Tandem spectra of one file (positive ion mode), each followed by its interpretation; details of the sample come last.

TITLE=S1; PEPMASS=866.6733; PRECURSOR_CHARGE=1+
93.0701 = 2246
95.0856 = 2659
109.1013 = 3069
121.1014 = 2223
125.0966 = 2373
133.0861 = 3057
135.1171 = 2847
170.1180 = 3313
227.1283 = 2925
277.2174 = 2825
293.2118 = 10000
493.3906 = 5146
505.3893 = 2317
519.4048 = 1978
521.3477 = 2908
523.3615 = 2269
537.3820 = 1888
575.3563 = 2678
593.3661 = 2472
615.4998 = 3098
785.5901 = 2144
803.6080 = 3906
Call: Small ions: 170.1180 C9H16NO2+, 133.0861 C6H13O3+, 125.0966 C8H13O+, 109.1013 C8H13+, 95.0856 C7H11+, 93.0701 C7H9+. No confident formula. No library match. Retention time: 4.1 min. Collision energy 35.

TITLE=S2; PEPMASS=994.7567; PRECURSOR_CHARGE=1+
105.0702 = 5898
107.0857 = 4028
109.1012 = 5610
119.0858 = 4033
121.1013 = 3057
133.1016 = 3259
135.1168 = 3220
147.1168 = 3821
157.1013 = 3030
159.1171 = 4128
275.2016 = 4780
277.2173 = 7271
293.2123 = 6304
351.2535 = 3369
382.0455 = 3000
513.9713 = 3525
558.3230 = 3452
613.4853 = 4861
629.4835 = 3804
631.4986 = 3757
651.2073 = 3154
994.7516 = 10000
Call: Ion formula probably C57H104NO12+. Confidence 0.56. Retention time: 4.1 min. Collision energy 35.
Peaks:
  105.0702 = C8H9+
  107.0857 = C8H11+
  109.1012 = C8H13+
  119.0858 = C9H11+
  133.1016 = C10H13+
  147.1168 = C11H15+
  157.1013 = C12H13+
  159.1171 = C12H15+
  275.2016 = C18H27O2+
  277.2173 = C18H29O2+
  293.2123 = C18H29O3+
  351.2535 = C21H35O4+
  613.4853 = C39H65O5+
  994.7516 = precursor

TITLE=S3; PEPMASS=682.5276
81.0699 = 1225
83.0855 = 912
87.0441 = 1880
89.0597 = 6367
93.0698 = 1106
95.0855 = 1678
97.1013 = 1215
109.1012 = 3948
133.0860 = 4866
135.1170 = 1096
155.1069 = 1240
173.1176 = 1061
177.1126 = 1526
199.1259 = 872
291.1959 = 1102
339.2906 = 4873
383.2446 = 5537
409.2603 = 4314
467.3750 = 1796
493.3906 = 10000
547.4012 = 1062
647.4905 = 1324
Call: Ion formula probably C39H72NO8+. This scan alone may not settle the call. Confidence 0.74. The spectrum may be mixed. Retention time: 4.2 min. Collision energy 35.
Peaks:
  81.0699 = C6H9+
  83.0855 = C6H11+
  87.0441 = C4H7O2+
  93.0698 = C7H9+
  95.0855 = C7H11+
  97.1013 = C7H13+
  109.1012 = C8H13+
  155.1069 = C9H15O2+
  173.1176 = C9H17O3+
  291.1959 = C18H27O3+
  339.2906 = C21H39O3+
  383.2446 = C21H35O6+
  409.2603 = C23H37O6+
  467.3750 = C28H51O5+
  493.3906 = C30H53O5+
  647.4905 = C39H67O7+ loss of H2O + NH3

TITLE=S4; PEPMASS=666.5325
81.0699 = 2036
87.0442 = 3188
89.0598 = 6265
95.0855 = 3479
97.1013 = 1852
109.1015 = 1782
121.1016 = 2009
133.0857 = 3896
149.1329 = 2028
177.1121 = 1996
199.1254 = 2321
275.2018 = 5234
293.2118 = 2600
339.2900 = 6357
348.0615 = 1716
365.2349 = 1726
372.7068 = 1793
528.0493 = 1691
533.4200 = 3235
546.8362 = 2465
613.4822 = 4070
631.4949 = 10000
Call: Ion formula probably C39H72NO7+. This scan alone may not settle the call. Confidence 0.69. Retention time: 4.1 min. Collision energy 35.
Candidates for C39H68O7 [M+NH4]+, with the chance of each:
  Uvaricin, CCCCCCCCCCC(OC(C)=O)C1CCC(C2CCC(C(O)CCCCCCCCCCCCC3=CC(C)OC3=O)O2)O1: 20%
  other: 80%
Peaks:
  81.0699 = C6H9+
  87.0442 = C4H7O2+
  95.0855 = C7H11+
  97.1013 = C7H13+
  109.1015 = C8H13+
  149.1329 = C11H17+
  275.2018 = C18H27O2+
  293.2118 = C18H29O3+
  339.2900 = C21H39O3+
  365.2349 = C24H31NO2+•
  533.4200 = C33H57O5+
  613.4822 = C39H65O5+ loss of 2 H2O + NH3
  631.4949 = C39H67O6+ loss of H2O + NH3

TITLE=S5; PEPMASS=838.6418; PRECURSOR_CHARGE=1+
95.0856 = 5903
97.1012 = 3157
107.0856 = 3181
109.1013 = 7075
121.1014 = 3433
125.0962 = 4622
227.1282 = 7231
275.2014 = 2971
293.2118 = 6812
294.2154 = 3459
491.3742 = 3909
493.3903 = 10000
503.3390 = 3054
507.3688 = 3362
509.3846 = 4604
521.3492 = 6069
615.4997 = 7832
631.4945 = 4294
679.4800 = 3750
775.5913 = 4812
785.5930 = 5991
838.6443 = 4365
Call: Small ions: 125.0962 C8H13O+, 109.1013 C8H13+, 107.0856 C8H11+, 97.1012 C7H13+, 95.0856 C7H11+. No confident formula. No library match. Retention time: 4.1 min. Collision energy 35.

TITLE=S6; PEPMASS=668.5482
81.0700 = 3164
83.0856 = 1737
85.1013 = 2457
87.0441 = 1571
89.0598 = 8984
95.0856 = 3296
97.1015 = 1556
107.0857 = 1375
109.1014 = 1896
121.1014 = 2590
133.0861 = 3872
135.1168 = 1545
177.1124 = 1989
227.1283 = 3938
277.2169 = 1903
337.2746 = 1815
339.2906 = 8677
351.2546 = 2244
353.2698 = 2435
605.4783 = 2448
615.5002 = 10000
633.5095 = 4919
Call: Likely formula C39H70O7 ([M+NH4]+, ion C39H74NO7+). Confidence 0.83. The spectrum may be mixed. Retention time: 4.1 min. Collision energy 35.
Peaks:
  81.0700 = C6H9+
  83.0856 = C6H11+
  85.1013 = C6H13+
  87.0441 = C4H7O2+
  95.0856 = C7H11+
  97.1015 = C7H13+
  107.0857 = C8H11+
  109.1014 = C8H13+
  227.1283 = C12H19O4+
  277.2169 = C18H29O2+
  337.2746 = C21H37O3+
  339.2906 = C21H39O3+
  351.2546 = C21H35O4+
  353.2698 = C21H37O4+
  605.4783 = C37H65O6+ loss of C2H9NO
  615.5002 = C39H67O5+ loss of 2 H2O + NH3
  633.5095 = C39H69O6+ loss of H2O + NH3

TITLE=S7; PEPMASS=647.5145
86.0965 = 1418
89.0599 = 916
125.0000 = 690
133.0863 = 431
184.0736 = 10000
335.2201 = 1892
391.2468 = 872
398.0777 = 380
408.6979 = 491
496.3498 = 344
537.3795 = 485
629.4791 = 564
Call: Small ions: 89.0599 C4H9O2+, 86.0965 C5H12N+. No confident formula. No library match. The spectrum may be mixed. Retention time: 4.1 min. Collision energy 35.

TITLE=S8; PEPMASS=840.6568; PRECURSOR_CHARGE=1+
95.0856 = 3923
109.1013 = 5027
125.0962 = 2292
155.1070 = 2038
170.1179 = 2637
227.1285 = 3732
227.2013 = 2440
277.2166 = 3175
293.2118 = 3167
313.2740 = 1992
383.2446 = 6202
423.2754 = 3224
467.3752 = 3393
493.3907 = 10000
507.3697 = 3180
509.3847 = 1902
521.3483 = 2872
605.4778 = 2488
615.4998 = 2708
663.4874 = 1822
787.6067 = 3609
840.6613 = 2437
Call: Small ions: 170.1179 C9H16NO2+, 155.1070 C9H15O2+, 125.0962 C8H13O+, 109.1013 C8H13+, 95.0856 C7H11+. No confident formula. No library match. Retention time: 4.1 min. Collision energy 35.

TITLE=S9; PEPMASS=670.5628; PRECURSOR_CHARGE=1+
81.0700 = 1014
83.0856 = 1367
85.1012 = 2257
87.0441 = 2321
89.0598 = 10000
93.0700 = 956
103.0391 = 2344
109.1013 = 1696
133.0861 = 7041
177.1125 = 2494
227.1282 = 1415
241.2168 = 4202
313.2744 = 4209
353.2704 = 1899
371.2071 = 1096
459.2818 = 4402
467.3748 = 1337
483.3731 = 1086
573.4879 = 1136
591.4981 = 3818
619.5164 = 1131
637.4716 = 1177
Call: Likely formula C39H72O7 ([M+NH4]+, ion C39H76NO7+). This scan alone may not settle the call. Confidence 0.90. Retention time: 4.1 min. Collision energy 35.
Peaks:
  81.0700 = C6H9+
  83.0856 = C6H11+
  85.1012 = C6H13+
  87.0441 = C4H7O2+
  93.0700 = C7H9+
  103.0391 = C4H7O3+
  109.1013 = C8H13+
  227.1282 = C12H19O4+
  241.2168 = C15H29O2+
  313.2744 = C19H37O3+
  353.2704 = C21H37O4+
  467.3748 = C28H51O5+
  573.4879 = C37H65O4+ loss of C2H11NO3
  591.4981 = C37H67O5+ loss of C2H9NO2
  619.5164 = C38H69NO5+•

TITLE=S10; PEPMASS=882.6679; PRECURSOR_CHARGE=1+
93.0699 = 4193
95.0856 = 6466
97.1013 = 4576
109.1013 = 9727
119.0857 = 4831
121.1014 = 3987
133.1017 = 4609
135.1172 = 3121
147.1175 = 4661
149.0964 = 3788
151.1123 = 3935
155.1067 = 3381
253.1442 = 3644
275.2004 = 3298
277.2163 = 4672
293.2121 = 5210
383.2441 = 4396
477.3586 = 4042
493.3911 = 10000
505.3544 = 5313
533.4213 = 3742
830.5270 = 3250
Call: Small ions: 155.1067 C9H15O2+, 151.1123 C10H15O+, 149.0964 C10H13O+, 147.1175 C11H15+, 133.1017 C10H13+, 119.0857 C9H11+, 109.1013 C8H13+, 97.1013 C7H13+, 95.0856 C7H11+, 93.0699 C7H9+. No confident formula. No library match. Retention time: 4.1 min. Collision energy 35.

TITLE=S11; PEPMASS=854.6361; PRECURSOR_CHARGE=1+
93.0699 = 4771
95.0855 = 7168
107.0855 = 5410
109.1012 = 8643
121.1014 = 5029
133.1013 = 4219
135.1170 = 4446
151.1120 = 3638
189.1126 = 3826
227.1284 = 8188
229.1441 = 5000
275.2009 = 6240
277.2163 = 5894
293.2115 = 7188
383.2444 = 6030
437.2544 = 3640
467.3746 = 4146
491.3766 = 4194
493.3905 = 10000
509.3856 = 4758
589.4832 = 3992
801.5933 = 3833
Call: Small ions: 151.1120 C10H15O+, 133.1013 C10H13+, 109.1012 C8H13+, 107.0855 C8H11+, 95.0855 C7H11+, 93.0699 C7H9+. No confident formula. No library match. Retention time: 4.1 min. Collision energy 35.

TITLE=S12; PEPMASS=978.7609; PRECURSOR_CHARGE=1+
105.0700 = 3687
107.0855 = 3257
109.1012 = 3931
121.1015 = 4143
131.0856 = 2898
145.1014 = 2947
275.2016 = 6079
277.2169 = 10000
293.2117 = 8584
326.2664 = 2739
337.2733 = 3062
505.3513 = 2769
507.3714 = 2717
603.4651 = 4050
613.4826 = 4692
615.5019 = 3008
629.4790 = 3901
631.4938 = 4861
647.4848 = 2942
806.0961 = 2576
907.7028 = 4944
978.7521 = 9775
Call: Small ions: 145.1014 C11H13+, 131.0856 C10H11+, 109.1012 C8H13+, 107.0855 C8H11+, 105.0700 C8H9+. No confident formula. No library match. Retention time: 4.1 min. Collision energy 35.

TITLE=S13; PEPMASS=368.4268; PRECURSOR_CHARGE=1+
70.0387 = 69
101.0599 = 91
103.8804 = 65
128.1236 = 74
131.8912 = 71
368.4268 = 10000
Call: Ion formula probably C25H54N+. Retention time: 4.1 min. Collision energy 35.

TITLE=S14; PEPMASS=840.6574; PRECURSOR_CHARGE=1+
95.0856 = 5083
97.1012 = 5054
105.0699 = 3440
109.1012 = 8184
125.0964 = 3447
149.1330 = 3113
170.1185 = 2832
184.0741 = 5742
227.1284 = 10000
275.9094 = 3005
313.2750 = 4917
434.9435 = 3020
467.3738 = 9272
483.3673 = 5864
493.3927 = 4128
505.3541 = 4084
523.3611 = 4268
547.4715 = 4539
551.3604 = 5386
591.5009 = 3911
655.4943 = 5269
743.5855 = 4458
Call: Small ions: 170.1185 C9H16NO2+, 149.1330 C11H17+, 125.0964 C8H13O+, 109.1012 C8H13+, 105.0699 C8H9+, 97.1012 C7H13+, 95.0856 C7H11+. No confident formula. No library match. Retention time: 4.2 min. Collision energy 35.

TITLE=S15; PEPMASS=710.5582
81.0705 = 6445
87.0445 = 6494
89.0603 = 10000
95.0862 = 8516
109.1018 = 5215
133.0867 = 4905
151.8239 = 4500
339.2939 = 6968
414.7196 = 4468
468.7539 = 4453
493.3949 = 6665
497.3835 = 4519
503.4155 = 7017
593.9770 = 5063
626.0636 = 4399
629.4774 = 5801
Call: Ion formula probably C41H76NO8+. This scan alone may not settle the call. Confidence 0.74. Retention time: 4.1 min. Collision energy 35.
Peaks:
  81.0705 = C6H9+
  87.0445 = C4H7O2+
  95.0862 = C7H11+
  109.1018 = C8H13+
  497.3835 = C29H53O6+
  629.4774 = C39H65O6+ loss of C2H11NO2

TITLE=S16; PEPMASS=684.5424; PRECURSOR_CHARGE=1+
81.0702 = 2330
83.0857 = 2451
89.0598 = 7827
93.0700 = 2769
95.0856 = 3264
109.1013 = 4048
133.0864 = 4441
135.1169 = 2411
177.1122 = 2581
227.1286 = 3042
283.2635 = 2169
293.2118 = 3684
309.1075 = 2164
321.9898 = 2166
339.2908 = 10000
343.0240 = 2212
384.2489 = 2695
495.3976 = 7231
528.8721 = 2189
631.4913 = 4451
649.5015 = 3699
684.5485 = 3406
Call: Ion formula probably C39H74NO8+. This scan alone may not settle the call. Confidence 0.72. Retention time: 4.1 min. Collision energy 35.
Peaks:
  81.0702 = C6H9+
  83.0857 = C6H11+
  93.0700 = C7H9+
  95.0856 = C7H11+
  109.1013 = C8H13+
  227.1286 = C12H19O4+
  283.2635 = C18H35O2+
  293.2118 = C18H29O3+
  339.2908 = C21H39O3+
  631.4913 = C39H67O6+ loss of 2 H2O + NH3
  649.5015 = C39H69O7+ loss of H2O + NH3
  684.5485 = precursor

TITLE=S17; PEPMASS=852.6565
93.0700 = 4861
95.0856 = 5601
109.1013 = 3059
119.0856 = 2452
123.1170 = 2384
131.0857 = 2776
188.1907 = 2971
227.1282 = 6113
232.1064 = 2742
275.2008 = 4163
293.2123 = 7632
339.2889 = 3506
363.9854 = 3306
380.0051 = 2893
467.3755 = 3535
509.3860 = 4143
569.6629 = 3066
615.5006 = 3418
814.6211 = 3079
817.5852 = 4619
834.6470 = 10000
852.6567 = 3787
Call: Ion formula probably C49H90NO10+. Confidence 0.52. Retention time: 4.2 min. Collision energy 35.
Peaks:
  93.0700 = C7H9+
  95.0856 = C7H11+
  109.1013 = C8H13+
  119.0856 = C9H11+
  123.1170 = C9H15+
  131.0857 = C10H11+
  227.1282 = C12H19O4+
  275.2008 = C18H27O2+
  293.2123 = C18H29O3+
  339.2889 = C21H39O3+
  509.3860 = C30H53O6+
  615.5006 = C39H67O5+
  834.6470 = C49H88NO9+ loss of H2O
  852.6567 = precursor

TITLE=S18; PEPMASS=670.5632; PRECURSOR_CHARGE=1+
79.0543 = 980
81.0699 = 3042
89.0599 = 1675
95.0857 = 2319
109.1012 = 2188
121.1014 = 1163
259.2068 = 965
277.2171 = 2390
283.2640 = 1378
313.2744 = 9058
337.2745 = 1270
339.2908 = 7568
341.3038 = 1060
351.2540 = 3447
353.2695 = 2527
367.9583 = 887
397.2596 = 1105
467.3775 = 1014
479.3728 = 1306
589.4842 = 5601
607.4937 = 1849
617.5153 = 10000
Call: Likely formula C39H72O7 ([M+NH4]+, ion C39H76NO7+). Confidence 0.95. Retention time: 4.2 min. Collision energy 35.
Peaks:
  79.0543 = C6H7+
  81.0699 = C6H9+
  95.0857 = C7H11+
  109.1012 = C8H13+
  259.2068 = C18H27O+
  277.2171 = C18H29O2+
  283.2640 = C18H35O2+
  313.2744 = C19H37O3+
  337.2745 = C21H37O3+
  339.2908 = C21H39O3+
  341.3038 = C21H41O3+
  351.2540 = C21H35O4+
  353.2695 = C21H37O4+
  589.4842 = C37H65O5+ loss of C2H11NO2
  607.4937 = C37H67O6+ loss of C2H9NO
  617.5153 = C39H69O5+ loss of 2 H2O + NH3

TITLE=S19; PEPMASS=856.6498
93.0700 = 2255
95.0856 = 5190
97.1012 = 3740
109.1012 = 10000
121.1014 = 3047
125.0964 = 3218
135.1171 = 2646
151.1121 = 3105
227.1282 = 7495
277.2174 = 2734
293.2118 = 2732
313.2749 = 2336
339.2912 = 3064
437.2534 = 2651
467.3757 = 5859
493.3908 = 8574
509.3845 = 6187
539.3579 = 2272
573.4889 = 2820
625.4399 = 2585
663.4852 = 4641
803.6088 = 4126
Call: Small ions: 151.1121 C10H15O+, 125.0964 C8H13O+, 109.1012 C8H13+, 97.1012 C7H13+, 95.0856 C7H11+, 93.0700 C7H9+. No confident formula. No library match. Retention time: 4.1 min. Collision energy 35.

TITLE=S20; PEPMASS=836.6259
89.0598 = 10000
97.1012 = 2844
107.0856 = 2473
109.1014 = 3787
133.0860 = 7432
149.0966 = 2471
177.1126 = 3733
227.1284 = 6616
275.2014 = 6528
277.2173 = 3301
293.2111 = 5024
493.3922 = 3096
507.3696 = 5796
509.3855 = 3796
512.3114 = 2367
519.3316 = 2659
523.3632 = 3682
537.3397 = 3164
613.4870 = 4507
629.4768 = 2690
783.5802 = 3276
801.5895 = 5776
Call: Mass differences fit H2O + NH3 to 801.5895. Small ions: 149.0966 C10H13O+, 133.0860 C6H13O3+, 109.1014 C8H13+, 107.0856 C8H11+, 97.1012 C7H13+, 89.0598 C4H9O2+. No confident formula. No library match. The spectrum may be mixed. Retention time: 4.1 min. Collision energy 35.

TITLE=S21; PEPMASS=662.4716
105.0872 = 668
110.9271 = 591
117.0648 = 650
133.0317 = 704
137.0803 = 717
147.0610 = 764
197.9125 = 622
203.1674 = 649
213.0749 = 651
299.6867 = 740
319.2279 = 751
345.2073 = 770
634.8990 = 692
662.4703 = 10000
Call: Ion formula probably C31H68NO13+. This scan alone may not settle the call. Retention time: 4.1 min. Collision energy 35.

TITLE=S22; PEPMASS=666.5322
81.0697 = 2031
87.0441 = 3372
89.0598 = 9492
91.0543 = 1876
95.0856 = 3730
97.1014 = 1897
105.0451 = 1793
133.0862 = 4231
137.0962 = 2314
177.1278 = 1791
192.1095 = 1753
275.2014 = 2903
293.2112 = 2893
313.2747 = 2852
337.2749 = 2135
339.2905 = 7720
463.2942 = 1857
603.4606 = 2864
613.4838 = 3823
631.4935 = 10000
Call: Ion formula probably C39H72NO7+. This scan alone may not settle the call. Confidence 0.69. Retention time: 4.1 min. Collision energy 35.
Candidates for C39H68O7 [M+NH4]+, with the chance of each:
  Uvaricin, CCCCCCCCCCC(OC(C)=O)C1CCC(C2CCC(C(O)CCCCCCCCCCCCC3=CC(C)OC3=O)O2)O1: 20%
  other: 80%
Peaks:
  81.0697 = C6H9+
  87.0441 = C4H7O2+
  91.0543 = C7H7+
  95.0856 = C7H11+
  97.1014 = C7H13+
  137.0962 = C9H13O+
  177.1278 = C12H17O+
  275.2014 = C18H27O2+
  293.2112 = C18H29O3+
  313.2747 = C19H37O3+
  337.2749 = C21H37O3+
  339.2905 = C21H39O3+
  603.4606 = C37H63O6+ loss of C2H9NO
  613.4838 = C39H65O5+ loss of 2 H2O + NH3
  631.4935 = C39H67O6+ loss of H2O + NH3

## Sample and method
Species: Homo sapiens
Acquired on: Obitrap ID-X Tribrid
Method: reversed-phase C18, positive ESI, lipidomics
Time: 2-10 days (fresh, pre-placement)
Material: tibial bone
Clinical group: deceased body donor
Decomposition stage: Fresh
Study: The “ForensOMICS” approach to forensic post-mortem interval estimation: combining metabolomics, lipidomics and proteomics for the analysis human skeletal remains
